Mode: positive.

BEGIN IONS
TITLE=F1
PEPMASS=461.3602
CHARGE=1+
100.112 6
123.041 5
149.023 100 C8H5O3+
195.097 4
202.130 4
255.119 14
269.136 5
276.859 4
316.934 4
329.156 5
341.303 6 C21H41O3+
372.069 4
387.169 9
405.224 4
END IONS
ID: Likely formula C29H48O4 ([M+H]+, ion C29H49O4+). Likely class: Benzene and substituted derivatives. This scan alone may not settle the call. Elutes at 59.6 min.
Ranked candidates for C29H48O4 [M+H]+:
  1-O-decyl 2-O-undecyl benzene-1,2-dicarboxylate, CCCCCCCCCCCOC(=O)c1ccccc1C(=O)OCCCCCCCCCC 18%
  2-henicosoxycarbonylbenzoic acid, CCCCCCCCCCCCCCCCCCCCCOC(=O)c1ccccc1C(=O)O 7%
  1-O-decyl 2-O-(9-methyldecyl) benzene-1,2-dicarboxylate, CCCCCCCCCCOC(=O)c1ccccc1C(=O)OCCCCCCCCC(C)C 3%
  not listed 72%

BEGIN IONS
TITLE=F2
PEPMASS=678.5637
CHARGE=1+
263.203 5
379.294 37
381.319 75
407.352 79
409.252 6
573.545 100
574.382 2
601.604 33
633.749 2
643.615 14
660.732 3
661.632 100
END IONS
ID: The ion is C41H76NO6+. This scan alone may not settle the call. Elutes at 58.9 min.

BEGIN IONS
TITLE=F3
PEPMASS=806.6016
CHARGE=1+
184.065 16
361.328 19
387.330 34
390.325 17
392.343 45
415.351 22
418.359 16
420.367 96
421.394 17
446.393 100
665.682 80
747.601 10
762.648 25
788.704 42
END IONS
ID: Best ion formula, uncertain: C47H85NO7P+. Elutes at 59.4 min.

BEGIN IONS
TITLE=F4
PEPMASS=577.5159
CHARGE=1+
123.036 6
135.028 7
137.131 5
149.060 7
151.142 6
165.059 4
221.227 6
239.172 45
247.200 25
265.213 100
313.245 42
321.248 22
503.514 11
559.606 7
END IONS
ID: The ion is C37H69O4+. This scan alone may not settle the call. Much of the strong signal is not assigned to this ion. Elutes at 58.5 min.

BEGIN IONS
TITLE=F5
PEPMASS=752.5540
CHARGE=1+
361.258 22
364.273 34
386.270 4
389.318 16
392.260 85
392.932 4
414.265 5
611.544 8
627.575 8
628.582 13
629.595 4
709.537 100 C41H76NO6P+•
710.378 4
734.585 19
END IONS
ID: Tentatively the lipid PE O-38:5 (C43H78NO7P, [M+H]+). Elutes at 59.0 min.

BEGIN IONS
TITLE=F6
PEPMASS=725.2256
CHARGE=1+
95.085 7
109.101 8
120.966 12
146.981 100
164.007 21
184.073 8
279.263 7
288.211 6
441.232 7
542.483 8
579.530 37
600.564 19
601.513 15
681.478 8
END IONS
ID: By mass alone: 109.101 C8H13+, 95.085 C7H11+. Elutes at 58.5 min.

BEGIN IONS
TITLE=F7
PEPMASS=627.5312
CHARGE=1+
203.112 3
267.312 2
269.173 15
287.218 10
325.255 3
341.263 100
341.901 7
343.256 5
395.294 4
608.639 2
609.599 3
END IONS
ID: The ion is C41H71O4+. This scan alone may not settle the call. Much of the strong signal is not assigned to this ion. Elutes at 59.1 min.

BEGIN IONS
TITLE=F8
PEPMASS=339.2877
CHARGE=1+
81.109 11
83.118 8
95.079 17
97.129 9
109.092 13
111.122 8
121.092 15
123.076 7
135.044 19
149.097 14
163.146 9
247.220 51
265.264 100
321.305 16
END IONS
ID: The ion is C21H39O3+. This scan alone may not settle the call. Much of the strong signal is not assigned to this ion. Elutes at 58.6 min.

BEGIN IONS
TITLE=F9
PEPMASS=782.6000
146.981 22
184.072 100 C5H15NO4P+
361.272 8 C23H37O3+
362.276 13
363.279 7
389.304 13 C25H41O3+
390.307 23
391.310 17
421.325 5
577.516 10 C37H69O4+
599.496 22
641.584 46 C43H77O3+
723.465 8
723.569 9 C43H80O6P+
END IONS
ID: Best ion formula, uncertain: C45H85NO7P+. Likely class: Glycerophospholipids. Elutes at 59.2 min.

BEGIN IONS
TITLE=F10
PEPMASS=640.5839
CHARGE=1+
95.085 4 C7H11+
100.112 10
106.865 2
121.100 3
203.205 2
261.269 2
283.262 100 C18H35O2+
284.265 74
285.268 7
311.293 77 C20H39O2+
312.296 86
313.299 13
482.039 2
627.515 3
END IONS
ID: Best ion formula, uncertain: C39H78NO5+. Elutes at 58.5 min.

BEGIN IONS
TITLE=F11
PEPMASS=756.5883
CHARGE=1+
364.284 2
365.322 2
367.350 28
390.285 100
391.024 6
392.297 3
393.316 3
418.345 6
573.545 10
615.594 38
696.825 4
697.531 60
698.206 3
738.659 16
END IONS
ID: The ion is C43H83NO7P+. This scan alone may not settle the call. Elutes at 58.8 min.

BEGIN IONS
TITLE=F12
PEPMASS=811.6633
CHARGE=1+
184.006 90
184.954 9
605.701 2
627.592 13
628.590 15
629.574 7
725.618 2
751.569 9
752.606 100 C45H85O6P+•
753.584 44
793.726 7
794.720 14
END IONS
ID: Likely the lipid SM 42:3;O2 (C47H91N2O6P, [M+H]+). Another ion of the same compound would help confirm this. Elutes at 59.0 min.

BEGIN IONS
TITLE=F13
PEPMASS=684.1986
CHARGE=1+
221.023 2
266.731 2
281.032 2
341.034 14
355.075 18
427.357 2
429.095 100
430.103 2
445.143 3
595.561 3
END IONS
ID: Reads as siloxane background ion. This scan alone may not settle the call. Elutes at 59.6 min.

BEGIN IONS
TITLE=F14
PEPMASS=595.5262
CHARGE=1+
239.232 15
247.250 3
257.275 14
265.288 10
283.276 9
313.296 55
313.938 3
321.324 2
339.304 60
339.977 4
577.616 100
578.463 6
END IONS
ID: The ion is C37H71O5+. This scan alone may not settle the call. Much of the strong signal is not assigned to this ion. Elutes at 58.7 min.

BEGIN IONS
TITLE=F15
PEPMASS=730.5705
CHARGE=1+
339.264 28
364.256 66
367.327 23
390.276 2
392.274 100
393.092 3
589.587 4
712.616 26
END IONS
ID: The ion is C41H81NO7P+. Elutes at 59.6 min.

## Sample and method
Organism: Mus musculus
Instrument: LTQ Orbitrap Velos
Time: 1 days
Method: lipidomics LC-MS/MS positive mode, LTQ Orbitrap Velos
Material: lung
Treatment: mock infection (PBS)
Data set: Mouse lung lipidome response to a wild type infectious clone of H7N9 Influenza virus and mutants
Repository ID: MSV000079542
